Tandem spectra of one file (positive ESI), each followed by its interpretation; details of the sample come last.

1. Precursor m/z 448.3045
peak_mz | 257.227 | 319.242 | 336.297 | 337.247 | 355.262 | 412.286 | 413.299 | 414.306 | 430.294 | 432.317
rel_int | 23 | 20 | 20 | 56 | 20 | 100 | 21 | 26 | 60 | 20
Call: Composition C26H42NO5+; not identified further. This scan alone may not settle the call. RT = 5.4 min

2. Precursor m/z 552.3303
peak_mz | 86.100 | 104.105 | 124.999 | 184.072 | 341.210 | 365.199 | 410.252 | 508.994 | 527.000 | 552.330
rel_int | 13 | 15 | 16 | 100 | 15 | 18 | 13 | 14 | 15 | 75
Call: Best ion formula, uncertain: C26H51NO9P+. RT = 5.4 min

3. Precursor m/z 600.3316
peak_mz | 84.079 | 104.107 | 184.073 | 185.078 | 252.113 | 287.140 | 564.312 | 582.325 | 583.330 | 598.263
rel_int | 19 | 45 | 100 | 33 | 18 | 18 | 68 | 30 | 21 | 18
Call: Composition C30H51NO9P+; not identified further. This scan alone may not settle the call. RT = 5.3 min

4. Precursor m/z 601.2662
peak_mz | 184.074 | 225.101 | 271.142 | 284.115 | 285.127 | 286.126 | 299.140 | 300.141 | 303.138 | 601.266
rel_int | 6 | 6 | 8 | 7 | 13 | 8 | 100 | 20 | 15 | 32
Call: Likely formula C33H36N4O7 ([M+H]+, ion C33H37N4O7+). Likely class: Tetrapyrroles and derivatives. Estimated probability 0.88. RT = 5.1 min.
Assigned peaks: 285.127 C19H15N3+•; 299.140 C17H19N2O3+; 303.138 C21H19O2+; 601.266 C33H37N4O7+ precursor

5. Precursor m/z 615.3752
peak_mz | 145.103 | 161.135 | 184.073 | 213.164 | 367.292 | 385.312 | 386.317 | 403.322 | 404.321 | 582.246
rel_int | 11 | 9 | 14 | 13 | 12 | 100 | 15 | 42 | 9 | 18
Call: Likely formula C32H54O11 ([M+H]+, ion C32H55O11+). Likely class: Steroids and steroid derivatives. Estimated probability 0.85. RT = 5.3 min.
Assigned peaks: 184.073 C9H12O4+•; 213.164 C16H21+; 385.312 C26H41O2+; 403.322 C26H43O3+

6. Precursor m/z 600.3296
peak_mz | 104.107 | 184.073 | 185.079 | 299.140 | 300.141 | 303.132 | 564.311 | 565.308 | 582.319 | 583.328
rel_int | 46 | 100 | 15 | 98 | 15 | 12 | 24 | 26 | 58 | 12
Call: Best ion formula, uncertain: C30H51NO9P+. Estimated probability 0.84. RT = 5.2 min.
Assigned peaks: 104.107 C5H14NO+; 184.073 C5H15NO4P+; 582.319 C30H49NO8P+; 583.328 C30H50NO8P+•

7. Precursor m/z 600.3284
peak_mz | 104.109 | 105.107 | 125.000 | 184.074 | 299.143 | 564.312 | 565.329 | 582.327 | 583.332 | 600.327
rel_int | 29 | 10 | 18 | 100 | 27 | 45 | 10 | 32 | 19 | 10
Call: A weak lead: LPC 22:6;O2, C30H50NO9P, [M+H]+. This scan alone may not settle the call. Estimated probability 0.52. RT = 5.3 min.
Assigned peaks: 125.000 C2H6O4P+; 184.074 C5H15NO4P+; 299.143 C22H19O+; 600.327 C30H51NO9P+ precursor

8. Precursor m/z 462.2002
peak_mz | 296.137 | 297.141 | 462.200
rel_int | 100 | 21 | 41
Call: Best ion formula, uncertain: C24H29N3NaO5+. This scan alone may not settle the call. Estimated probability 0.70. RT = 5.2 min.
Assigned peaks: 296.137 C15H19N3NaO2+; 462.200 C24H29N3NaO5+ precursor

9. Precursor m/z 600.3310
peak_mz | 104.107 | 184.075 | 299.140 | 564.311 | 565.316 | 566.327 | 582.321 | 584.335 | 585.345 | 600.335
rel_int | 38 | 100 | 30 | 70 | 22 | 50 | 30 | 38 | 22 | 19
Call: Best ion formula, uncertain: C30H51NO9P+. Likely class: Glycerophospholipids. Estimated probability 0.64. RT = 5.5 min.
Assigned peaks: 104.107 C5H14NO+; 184.075 C12H10NO+; 564.311 C30H47NO7P+; 582.321 C30H49NO8P+; 600.335 C30H51NO9P+ precursor

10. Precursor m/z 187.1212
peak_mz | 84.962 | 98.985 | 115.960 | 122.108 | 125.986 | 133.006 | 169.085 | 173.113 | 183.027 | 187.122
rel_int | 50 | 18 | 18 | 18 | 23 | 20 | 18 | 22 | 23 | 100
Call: Best ion formula, uncertain: C10H16N2Na+. Another ion of the same compound would help confirm this. Some main peaks are unassigned, so the spectrum may be mixed. RT = 5.2 min

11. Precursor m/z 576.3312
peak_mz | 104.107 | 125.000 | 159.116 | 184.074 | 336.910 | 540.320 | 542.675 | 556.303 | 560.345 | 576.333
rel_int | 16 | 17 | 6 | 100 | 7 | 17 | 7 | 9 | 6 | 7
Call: A weak lead: LPC 20:4;O2, C28H50NO9P, [M+H]+. This scan alone may not settle the call. Estimated probability 0.66. RT = 5.2 min.
Assigned peaks: 104.107 C5H14NO+; 125.000 C2H6O4P+; 184.074 C5H15NO4P+; 576.333 C28H51NO9P+ precursor

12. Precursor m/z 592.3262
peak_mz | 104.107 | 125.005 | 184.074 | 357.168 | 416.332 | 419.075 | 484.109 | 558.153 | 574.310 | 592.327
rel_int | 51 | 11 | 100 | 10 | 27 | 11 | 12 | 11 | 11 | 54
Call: Likely formula C28H50NO10P ([M+H]+, ion C28H51NO10P+). This scan alone may not settle the call. Estimated probability 0.76. RT = 5.3 min.
Assigned peaks: 104.107 C5H14NO+; 184.074 C5H15NO4P+; 357.168 C14H30O8P+; 592.327 C28H51NO10P+ precursor
Structure candidates for C28H50NO10P [M+H]+, most likely first: 2-(prostaglandin E2)-glycero-3-phosphocholine, CCCCCC(O)C=CC1C(O)CC(=O)C1CC=CCCCC(=O)OC(CO)COP(=O)([O-])OCC[N+](C)(C)C (30%); 2-(prostaglandin H2)-glycero-3-phosphocholine, CCCCCC(O)C=CC1C2CC(OO2)C1CC=CCCCC(=O)OC(CO)COP(=O)([O-])OCC[N+](C)(C)C (30%); none of these (40%)

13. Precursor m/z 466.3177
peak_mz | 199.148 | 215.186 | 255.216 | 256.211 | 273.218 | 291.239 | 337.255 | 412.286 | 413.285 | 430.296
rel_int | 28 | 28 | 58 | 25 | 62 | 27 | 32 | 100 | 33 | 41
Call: Tentatively glycocholic acid, CC(CCC(=O)NCC(=O)O)C1CCC2C3C(O)CC4CC(O)CCC4(C)C3CC(O)C12C or a related isomer (C26H43NO6, [M+H]+). RT = 5.4 min

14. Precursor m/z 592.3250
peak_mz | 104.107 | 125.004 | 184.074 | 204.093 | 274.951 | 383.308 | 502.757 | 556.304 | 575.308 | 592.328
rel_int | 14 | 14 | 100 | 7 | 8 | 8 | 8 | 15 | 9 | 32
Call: Likely formula C28H50NO10P ([M+H]+, ion C28H51NO10P+). Likely class: Fatty Acyls. Estimated probability 0.80. RT = 5.2 min.
Assigned peaks: 104.107 C5H14NO+; 184.074 C5H15NO4P+; 556.304 C28H47NO8P+; 592.328 C28H51NO10P+ precursor
Structure candidates for C28H50NO10P [M+H]+, most likely first: 2-(prostaglandin H2)-glycero-3-phosphocholine, CCCCCC(O)C=CC1C2CC(OO2)C1CC=CCCCC(=O)OC(CO)COP(=O)([O-])OCC[N+](C)(C)C (39%); 2-(prostaglandin E2)-glycero-3-phosphocholine, CCCCCC(O)C=CC1C(O)CC(=O)C1CC=CCCCC(=O)OC(CO)COP(=O)([O-])OCC[N+](C)(C)C (36%); none of these (25%)

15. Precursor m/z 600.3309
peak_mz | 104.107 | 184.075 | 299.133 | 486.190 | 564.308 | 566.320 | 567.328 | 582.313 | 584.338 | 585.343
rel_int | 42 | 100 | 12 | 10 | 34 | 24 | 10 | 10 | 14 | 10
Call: Likely formula C30H50NO9P ([M+H]+, ion C30H51NO9P+). RT = 5.4 min

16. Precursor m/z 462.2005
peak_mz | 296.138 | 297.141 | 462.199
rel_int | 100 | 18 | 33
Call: Best ion formula, uncertain: C24H29N3NaO5+. This scan alone may not settle the call. Estimated probability 0.70. RT = 5.2 min.
Assigned peaks: 296.138 C15H19N3NaO2+; 462.199 C24H29N3NaO5+ precursor

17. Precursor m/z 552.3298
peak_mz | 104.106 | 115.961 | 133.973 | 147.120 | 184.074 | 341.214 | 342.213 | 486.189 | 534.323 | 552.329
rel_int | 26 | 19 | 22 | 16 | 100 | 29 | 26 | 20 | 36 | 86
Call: Best ion formula, uncertain: C26H51NO9P+. RT = 5.4 min

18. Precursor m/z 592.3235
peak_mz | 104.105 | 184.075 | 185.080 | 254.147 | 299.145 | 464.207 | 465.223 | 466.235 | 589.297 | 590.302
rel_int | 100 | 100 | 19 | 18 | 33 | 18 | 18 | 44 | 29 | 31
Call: Composition C28H51NO10P+; not identified further. This scan alone may not settle the call. RT = 5.1 min

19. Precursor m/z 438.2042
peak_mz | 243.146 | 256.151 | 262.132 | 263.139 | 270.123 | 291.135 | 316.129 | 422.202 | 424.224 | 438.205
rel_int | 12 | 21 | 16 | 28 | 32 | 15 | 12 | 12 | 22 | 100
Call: Unknown. RT = 5.4 min

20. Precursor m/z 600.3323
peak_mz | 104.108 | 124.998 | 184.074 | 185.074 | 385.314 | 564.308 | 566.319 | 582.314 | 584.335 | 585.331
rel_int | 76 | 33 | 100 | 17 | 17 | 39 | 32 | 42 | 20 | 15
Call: Composition C30H51NO9P+; not identified further. Likely class: Glycerophospholipids. This scan alone may not settle the call. Estimated probability 0.97. RT = 5.4 min.
Assigned peaks: 104.108 C5H14NO+; 184.074 C5H15NO4P+; 564.308 C30H47NO7P+

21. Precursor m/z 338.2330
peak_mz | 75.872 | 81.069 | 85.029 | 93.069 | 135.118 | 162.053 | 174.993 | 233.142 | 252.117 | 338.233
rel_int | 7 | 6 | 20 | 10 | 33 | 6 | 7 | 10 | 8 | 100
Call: Best ion formula, uncertain: C19H32NO4+. RT = 5.1 min

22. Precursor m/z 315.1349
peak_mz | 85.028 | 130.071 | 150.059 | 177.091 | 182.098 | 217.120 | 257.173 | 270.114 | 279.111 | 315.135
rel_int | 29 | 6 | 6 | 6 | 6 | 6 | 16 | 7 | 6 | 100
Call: Best ion formula, uncertain: C17H19N2O4+. This scan alone may not settle the call. RT = 5.3 min

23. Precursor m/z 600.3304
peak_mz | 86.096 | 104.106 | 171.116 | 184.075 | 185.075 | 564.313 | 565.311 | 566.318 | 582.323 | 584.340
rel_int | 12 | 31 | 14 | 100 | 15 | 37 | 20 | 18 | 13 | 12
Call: Composition C30H51NO9P+; not identified further. This scan alone may not settle the call. RT = 5.4 min

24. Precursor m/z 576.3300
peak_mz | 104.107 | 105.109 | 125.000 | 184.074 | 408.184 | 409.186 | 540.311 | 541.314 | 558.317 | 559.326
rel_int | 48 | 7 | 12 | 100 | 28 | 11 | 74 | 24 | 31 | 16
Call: Probably LPC 20:4;O2, C28H50NO9P, as [M+H]+. Estimated probability 0.70. RT = 5.3 min.
Assigned peaks: 104.107 C5H14NO+; 125.000 C2H6O4P+; 184.074 C5H15NO4P+; 540.311 C28H47NO7P+; 559.326 C28H50NO8P+•

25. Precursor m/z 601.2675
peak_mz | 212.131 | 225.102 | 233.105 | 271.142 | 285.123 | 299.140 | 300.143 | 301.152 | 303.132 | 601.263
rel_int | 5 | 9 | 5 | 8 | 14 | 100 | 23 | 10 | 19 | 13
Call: Likely formula C33H36N4O7 ([M+H]+, ion C33H37N4O7+). Likely class: Tetrapyrroles and derivatives. This scan alone may not settle the call. Estimated probability 0.88. RT = 5.1 min.
Assigned peaks: 225.102 C14H13N2O+; 299.140 C17H19N2O3+; 303.132 C13H21NO7+•
Structure candidates for C33H36N4O7 [M+H]+, most likely first: C=CC1=C(C)C(=Cc2[nH]c(Cc3[nH]c(C=C4NC(=O)C(C)=C4C=C)c(C)c3CCC(=O)O)c(CCC(=O)O)c2C)[NH+]([O-])C1=O (8%); C=CC1=C(C)C(=Cc2[nH]c(Cc3[nH]c(C=C4NC(=O)C(C)=C4C4CO4)c(C)c3CCC(=O)O)c(CCC(=O)O)c2C)NC1=O (in silico) (5%); C=CC1=C(C)C(=O)NC1=Cc1[nH]c(Cc2[nH]c(C=C3NC(=O)C(C4CO4)=C3C)c(C)c2CCC(=O)O)c(CCC(=O)O)c1C (in silico) (3%); none of these (84%)

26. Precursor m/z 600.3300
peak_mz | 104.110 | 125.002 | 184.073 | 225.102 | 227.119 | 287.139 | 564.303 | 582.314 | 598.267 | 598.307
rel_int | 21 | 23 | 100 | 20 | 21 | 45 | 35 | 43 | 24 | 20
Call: Composition C30H51NO9P+; not identified further. RT = 5.3 min

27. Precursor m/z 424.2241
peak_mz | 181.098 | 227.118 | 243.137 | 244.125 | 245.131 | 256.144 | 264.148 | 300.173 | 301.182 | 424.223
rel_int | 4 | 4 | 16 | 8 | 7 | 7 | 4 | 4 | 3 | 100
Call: Best ion formula, uncertain: C24H30N3O4+. Another ion of the same compound would help confirm this. RT = 5.1 min

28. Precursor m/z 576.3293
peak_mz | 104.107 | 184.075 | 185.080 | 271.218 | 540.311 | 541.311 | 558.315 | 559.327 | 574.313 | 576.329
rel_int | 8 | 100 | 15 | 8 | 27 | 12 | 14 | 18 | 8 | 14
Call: Likely formula C28H50NO9P ([M+H]+, ion C28H51NO9P+). This scan alone may not settle the call. Estimated probability 0.74. RT = 5.2 min.
Assigned peaks: 104.107 C5H14NO+; 184.075 C5H15NO4P+; 559.327 C28H50NO8P+•; 576.329 C28H51NO9P+ precursor

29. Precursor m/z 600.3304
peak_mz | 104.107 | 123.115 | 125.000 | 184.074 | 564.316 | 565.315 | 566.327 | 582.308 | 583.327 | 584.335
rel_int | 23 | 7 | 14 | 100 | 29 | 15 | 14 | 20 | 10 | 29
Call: A weak lead: PC 22:5;O, C30H50NO9P, [M+H]+. Estimated probability 0.58. RT = 5.4 min.
Assigned peaks: 104.107 C5H14NO+; 125.000 C2H6O4P+; 184.074 C5H15NO4P+

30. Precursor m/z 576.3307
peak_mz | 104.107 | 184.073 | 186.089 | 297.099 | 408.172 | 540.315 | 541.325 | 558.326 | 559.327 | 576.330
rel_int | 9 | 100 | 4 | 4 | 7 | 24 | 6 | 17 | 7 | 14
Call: Likely formula C28H50NO9P ([M+H]+, ion C28H51NO9P+). Estimated probability 0.80. RT = 5.2 min.
Assigned peaks: 104.107 C5H14NO+; 184.073 C5H15NO4P+; 186.089 C5H17NO4P+; 576.330 C28H51NO9P+ precursor

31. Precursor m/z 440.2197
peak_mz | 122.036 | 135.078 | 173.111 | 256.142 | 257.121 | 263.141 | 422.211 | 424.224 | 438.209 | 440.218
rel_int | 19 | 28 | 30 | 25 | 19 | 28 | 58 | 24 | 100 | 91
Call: No confident match or formula. RT = 5.4 min

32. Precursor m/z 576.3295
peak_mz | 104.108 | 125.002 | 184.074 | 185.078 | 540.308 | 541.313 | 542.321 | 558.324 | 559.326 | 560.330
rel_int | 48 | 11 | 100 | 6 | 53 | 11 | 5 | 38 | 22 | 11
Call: Probably LPC 20:4;O2, C28H50NO9P, as [M+H]+. Estimated probability 0.71. RT = 5.3 min.
Assigned peaks: 104.108 C5H14NO+; 184.074 C5H15NO4P+; 540.308 C28H47NO7P+

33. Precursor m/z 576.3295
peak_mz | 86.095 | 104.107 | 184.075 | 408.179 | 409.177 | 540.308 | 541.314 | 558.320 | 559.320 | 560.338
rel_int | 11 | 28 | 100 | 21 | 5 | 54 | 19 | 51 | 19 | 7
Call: Likely formula C28H50NO9P ([M+H]+, ion C28H51NO9P+). This scan alone may not settle the call. Estimated probability 0.75. RT = 5.3 min.
Assigned peaks: 104.107 C5H14NO+; 408.179 C17H31NO8P+; 540.308 C28H47NO7P+; 558.320 C28H49NO8P+

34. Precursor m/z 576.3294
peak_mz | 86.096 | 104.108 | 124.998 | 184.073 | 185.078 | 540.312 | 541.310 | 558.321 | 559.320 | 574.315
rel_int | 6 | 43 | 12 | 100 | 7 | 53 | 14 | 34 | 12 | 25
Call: A weak lead: LPC 20:4;O2, C28H50NO9P, [M+H]+. Estimated probability 0.69. RT = 5.4 min.
Assigned peaks: 86.096 C5H12N+; 104.108 C5H14NO+; 184.073 C5H15NO4P+; 558.321 C28H49NO8P+

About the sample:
Sample origin: Homo sapiens
Instrument: maXis 4G
Preparation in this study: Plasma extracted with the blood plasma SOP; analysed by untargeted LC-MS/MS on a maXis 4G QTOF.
Clinical group: healthy
Material: blood plasma
Study: Nobel twin study blood plasma
Keywords: blood, serum, twins, NAFLD, Cirrhosis
